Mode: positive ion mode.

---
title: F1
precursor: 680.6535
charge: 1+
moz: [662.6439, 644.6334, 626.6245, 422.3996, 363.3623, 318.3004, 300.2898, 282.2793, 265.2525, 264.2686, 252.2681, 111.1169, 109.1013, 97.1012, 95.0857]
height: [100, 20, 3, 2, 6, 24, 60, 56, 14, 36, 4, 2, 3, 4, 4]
ann: ["C43H84NO3+ (loss of H2O)", "C43H82NO2+ (loss of 2 H2O)", null, null, "C25H47O+", "C18H40NO3+", "C18H38NO2+", "C18H36NO+", "C18H33O+", "C18H34N+", null, null, null, null, null]
Result: A weak lead: Cer 43:1;O3, C43H85NO4, [M+H]+. RT = 64.1 min

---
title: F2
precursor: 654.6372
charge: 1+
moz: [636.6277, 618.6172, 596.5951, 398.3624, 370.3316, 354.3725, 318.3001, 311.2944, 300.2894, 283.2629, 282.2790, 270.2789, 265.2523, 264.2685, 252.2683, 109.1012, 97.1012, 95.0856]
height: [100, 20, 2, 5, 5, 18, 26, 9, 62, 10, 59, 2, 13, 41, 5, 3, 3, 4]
ann: ["C41H82NO3+ (loss of H2O)", "C41H80NO2+ (loss of 2 H2O)", null, "C24H48NO3+", "C22H44NO3+", "C23H48NO+", "C18H40NO3+", "C20H39O2+", "C18H38NO2+", "C18H35O2+", "C18H36NO+", null, "C18H33O+", "C18H34N+", "C17H34N+", null, null, "C7H11+"]
Result: Likely the lipid Cer 41:0;O3 (C41H83NO4, [M+H]+). RT = 64.2 min

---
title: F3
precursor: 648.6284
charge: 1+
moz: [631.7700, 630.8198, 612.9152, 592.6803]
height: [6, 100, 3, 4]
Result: The ion is C42H82NO3+. This scan alone may not settle the call. Much of the strong signal is not assigned to this ion. RT = 64.2 min

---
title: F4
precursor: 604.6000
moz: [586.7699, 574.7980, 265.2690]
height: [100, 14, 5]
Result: The ion is C40H78NO2+. This scan alone may not settle the call. Much of the strong signal is not assigned to this ion. RT = 64.2 min

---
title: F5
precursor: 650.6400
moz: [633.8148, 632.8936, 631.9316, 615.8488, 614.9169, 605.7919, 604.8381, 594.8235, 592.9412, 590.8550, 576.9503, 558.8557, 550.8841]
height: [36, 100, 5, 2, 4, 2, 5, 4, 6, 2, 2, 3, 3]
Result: The ion is C42H84NO3+. This scan alone may not settle the call. RT = 64.2 min

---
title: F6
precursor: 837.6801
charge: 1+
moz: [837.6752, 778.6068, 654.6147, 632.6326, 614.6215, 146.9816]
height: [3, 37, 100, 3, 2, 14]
ann: ["C47H95N2NaO6P+ (precursor)", "C44H86NNaO6P+ (loss of C3H9N)", null, null, null, "C2H5NaO4P+"]
Result: Likely the lipid SM 42:1;O2 (C47H95N2O6P, [M+Na]+). RT = 64.3 min

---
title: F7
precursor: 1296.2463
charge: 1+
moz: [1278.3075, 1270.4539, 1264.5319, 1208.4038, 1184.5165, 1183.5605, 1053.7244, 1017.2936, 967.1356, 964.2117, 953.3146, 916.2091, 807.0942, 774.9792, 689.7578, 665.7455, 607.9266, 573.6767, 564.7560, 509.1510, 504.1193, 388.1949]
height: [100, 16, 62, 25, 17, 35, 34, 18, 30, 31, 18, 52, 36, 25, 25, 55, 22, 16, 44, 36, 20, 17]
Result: Best ion formula, uncertain: C84H163N2O6+. Another ion of the same compound would help confirm this. Much of the strong signal is not assigned to this ion. RT = 64.3 min

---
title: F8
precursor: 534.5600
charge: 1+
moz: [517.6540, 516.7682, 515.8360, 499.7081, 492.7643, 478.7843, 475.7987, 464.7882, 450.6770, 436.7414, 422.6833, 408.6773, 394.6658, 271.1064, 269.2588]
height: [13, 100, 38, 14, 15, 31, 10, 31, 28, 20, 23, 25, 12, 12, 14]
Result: The ion is C36H72NO+. This scan alone may not settle the call. RT = 64.3 min

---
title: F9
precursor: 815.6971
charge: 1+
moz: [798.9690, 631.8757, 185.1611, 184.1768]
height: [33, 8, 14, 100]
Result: Best ion formula, uncertain: C47H96N2O6P+. Much of the strong signal is not assigned to this ion. RT = 64.3 min

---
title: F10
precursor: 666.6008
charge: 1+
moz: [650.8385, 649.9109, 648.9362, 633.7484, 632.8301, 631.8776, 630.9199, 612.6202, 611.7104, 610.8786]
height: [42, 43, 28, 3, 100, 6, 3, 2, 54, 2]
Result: The ion is C41H80NO5+. This scan alone may not settle the call. Much of the strong signal is not assigned to this ion. RT = 64.3 min

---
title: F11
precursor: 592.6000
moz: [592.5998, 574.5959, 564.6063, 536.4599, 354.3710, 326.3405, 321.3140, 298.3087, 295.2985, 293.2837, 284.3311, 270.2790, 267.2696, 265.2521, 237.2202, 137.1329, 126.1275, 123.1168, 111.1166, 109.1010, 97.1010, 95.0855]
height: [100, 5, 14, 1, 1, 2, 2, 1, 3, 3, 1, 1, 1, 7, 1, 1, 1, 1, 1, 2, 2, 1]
ann: ["C39H78NO2+ (precursor)", "C39H76NO+ (loss of H2O)", "C38H78NO+ (loss of CO)", null, "C23H48NO+", "C21H44NO+", "C22H41O+", "C19H40NO+", "C20H39O+", "C20H37O+", "C19H42N+", "C17H36NO+", "C18H35O+", "C18H33O+", "C16H29O+", "C10H17+", "C8H16N+", "C9H15+", "C8H15+", "C8H13+", "C7H13+", "C7H11+"]
Result: C39H78NO2+; most likely C39H77NO2 as [M+H]+. No structure assigned. RT = 64.4 min

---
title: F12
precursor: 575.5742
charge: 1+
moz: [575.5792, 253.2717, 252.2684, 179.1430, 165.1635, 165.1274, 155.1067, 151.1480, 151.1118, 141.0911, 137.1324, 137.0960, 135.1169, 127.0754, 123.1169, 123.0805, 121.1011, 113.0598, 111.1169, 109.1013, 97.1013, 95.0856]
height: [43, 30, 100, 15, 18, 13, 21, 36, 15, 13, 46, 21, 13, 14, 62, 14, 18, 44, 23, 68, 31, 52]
ann: ["C39H75O2+ (precursor)", null, null, "C12H19O+", "C12H21+", "C11H17O+", "C9H15O2+", "C11H19+", "C10H15O+", "C8H13O2+", "C10H17+", "C9H13O+", "C10H15+", "C7H11O2+", "C9H15+", "C8H11O+", "C9H13+", "C6H9O2+", "C8H15+", "C8H13+", "C7H13+", "C7H11+"]
Result: Best ion formula, uncertain: C39H75O2+. RT = 64.4 min

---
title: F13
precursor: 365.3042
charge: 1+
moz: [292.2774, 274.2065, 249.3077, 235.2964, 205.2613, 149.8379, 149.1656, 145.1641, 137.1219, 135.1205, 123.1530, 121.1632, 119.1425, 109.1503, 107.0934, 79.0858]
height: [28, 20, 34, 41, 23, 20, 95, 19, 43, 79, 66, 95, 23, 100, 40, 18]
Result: The ion is C23H41O3+. This scan alone may not settle the call. Much of the strong signal is not assigned to this ion. RT = 64.4 min

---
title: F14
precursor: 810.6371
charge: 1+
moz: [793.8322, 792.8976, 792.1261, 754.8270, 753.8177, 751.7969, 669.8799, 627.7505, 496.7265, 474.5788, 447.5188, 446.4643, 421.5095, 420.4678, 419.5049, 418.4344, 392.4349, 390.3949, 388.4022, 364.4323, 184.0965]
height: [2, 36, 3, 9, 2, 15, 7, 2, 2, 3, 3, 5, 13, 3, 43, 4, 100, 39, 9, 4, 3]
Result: The ion is C47H89NO7P+. This scan alone may not settle the call. Much of the strong signal is not assigned to this ion. RT = 64.5 min

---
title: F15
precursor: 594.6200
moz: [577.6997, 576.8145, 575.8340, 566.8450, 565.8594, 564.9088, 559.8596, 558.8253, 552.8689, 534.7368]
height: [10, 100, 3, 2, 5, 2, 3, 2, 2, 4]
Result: Likely inorganic or metal-containing ion. RT = 64.5 min

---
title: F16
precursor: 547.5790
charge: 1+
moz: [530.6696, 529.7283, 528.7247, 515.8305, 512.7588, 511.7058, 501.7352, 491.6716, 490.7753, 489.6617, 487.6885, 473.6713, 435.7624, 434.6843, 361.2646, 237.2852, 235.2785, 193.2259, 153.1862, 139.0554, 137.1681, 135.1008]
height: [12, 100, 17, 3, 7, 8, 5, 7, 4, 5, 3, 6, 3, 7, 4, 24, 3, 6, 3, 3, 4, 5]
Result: Best ion formula, uncertain: C38H75O+. This scan alone may not settle the call. RT = 64.5 min

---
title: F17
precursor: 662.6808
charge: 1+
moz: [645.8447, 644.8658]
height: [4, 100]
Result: Likely inorganic or metal-containing ion. This scan alone may not settle the call. RT = 64.5 min

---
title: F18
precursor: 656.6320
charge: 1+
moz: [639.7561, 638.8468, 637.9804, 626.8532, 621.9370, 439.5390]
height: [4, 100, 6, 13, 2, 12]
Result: Best ion formula, uncertain: C44H82NO2+. This scan alone may not settle the call. Much of the strong signal is not assigned to this ion. RT = 64.6 min

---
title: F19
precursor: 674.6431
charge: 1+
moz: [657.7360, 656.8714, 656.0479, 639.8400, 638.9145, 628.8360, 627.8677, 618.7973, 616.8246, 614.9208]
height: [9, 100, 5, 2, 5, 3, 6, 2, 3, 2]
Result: The ion is C44H84NO3+. This scan alone may not settle the call. RT = 64.6 min

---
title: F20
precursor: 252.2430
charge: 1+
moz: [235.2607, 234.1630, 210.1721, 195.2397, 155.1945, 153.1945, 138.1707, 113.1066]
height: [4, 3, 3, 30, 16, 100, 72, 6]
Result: The ion is C15H30N3+. This scan alone may not settle the call. Much of the strong signal is not assigned to this ion. RT = 64.7 min

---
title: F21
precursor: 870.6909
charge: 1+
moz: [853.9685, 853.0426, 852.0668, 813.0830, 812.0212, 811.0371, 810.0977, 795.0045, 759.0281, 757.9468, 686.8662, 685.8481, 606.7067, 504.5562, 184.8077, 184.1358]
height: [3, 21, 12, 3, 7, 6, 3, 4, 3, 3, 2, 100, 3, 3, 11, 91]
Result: Best ion formula, uncertain: C50H97NO8P+. This scan alone may not settle the call. RT = 64.7 min

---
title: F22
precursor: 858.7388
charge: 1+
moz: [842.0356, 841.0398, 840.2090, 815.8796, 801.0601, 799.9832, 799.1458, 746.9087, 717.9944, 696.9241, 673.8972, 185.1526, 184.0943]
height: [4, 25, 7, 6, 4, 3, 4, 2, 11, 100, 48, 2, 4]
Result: Best ion formula, uncertain: C50H100NO9+. Much of the strong signal is not assigned to this ion. RT = 64.7 min

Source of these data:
Organism: Homo sapiens
Mass spectrometer: LTQ Orbitrap Velos
Treatment: icMERS-CoV infection
Time: 24 h
Method: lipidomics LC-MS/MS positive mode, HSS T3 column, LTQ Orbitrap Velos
Material: primary human airway epithelial cells
Study: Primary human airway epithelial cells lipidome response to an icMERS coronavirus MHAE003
